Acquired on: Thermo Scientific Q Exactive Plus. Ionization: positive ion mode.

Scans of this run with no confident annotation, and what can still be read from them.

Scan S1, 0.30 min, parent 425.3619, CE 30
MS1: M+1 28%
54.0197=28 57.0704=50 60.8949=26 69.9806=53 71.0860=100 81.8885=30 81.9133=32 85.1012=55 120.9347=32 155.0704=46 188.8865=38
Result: Tentatively DINCH, CC(C)CCCCCCOC(=O)C1CCCCC1C(=O)OCCCCCCC(C)C (C26H48O4, [M+H]+).
Peak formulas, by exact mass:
- 57.0704: C4H9+
- 71.0860: C5H11+
- 85.1012: C6H13+
- 155.0704: C8H11O3+
Ranked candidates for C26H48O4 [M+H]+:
- 0.63 DINCH, CC(C)CCCCCCOC(=O)C1CCCCC1C(=O)OCCCCCCC(C)C
- 0.37 something else

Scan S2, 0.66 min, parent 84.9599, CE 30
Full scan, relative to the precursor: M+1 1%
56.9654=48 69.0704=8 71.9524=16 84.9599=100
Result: Losses from the precursor: CO to 56.9654. Formula: undetermined. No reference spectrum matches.

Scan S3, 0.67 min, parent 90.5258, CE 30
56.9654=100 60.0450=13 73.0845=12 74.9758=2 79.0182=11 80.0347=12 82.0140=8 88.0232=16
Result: Formula: undetermined. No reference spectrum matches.

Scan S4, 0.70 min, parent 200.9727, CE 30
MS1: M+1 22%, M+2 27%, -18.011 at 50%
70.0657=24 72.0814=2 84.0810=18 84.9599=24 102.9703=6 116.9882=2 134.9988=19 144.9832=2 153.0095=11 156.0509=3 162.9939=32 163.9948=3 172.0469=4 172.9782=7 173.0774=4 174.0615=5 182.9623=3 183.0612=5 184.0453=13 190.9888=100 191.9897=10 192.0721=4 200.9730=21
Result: Likely magnesium adduct ion: MgC8H3NO2S+.

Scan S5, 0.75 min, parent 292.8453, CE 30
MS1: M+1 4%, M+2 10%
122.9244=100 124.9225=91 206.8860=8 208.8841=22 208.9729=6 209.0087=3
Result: Likely inorganic or metal-containing ion.

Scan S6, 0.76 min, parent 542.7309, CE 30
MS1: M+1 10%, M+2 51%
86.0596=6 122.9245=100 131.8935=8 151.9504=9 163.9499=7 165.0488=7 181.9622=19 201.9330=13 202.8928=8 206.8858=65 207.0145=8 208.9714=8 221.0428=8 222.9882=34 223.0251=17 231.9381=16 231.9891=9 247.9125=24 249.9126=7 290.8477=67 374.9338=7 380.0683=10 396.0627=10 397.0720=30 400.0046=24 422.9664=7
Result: Likely inorganic or metal-containing ion.

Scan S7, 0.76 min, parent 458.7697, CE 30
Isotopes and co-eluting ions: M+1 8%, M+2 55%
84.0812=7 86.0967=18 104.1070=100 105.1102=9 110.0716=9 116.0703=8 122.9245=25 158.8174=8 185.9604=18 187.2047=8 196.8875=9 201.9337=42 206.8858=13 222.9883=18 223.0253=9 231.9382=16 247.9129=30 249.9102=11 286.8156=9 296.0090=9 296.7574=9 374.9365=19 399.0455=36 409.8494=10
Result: By mass alone: 116.0703 C5H10NO2+, 110.0716 C5H8N3+, 104.1070 C5H14NO+, 86.0967 C5H12N+, 84.0812 C5H10N+. Possible markers: 104.1070 (choline), 86.0967 (leucine or isoleucine immonium). Formula: undetermined. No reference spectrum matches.

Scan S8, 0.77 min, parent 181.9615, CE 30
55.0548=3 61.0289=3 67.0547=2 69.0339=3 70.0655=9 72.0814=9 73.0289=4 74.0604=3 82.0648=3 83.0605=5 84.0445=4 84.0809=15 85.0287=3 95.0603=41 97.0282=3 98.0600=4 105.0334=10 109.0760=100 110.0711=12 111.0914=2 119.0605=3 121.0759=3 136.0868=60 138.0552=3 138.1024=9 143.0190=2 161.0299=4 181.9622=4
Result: Formula: undetermined. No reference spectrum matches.
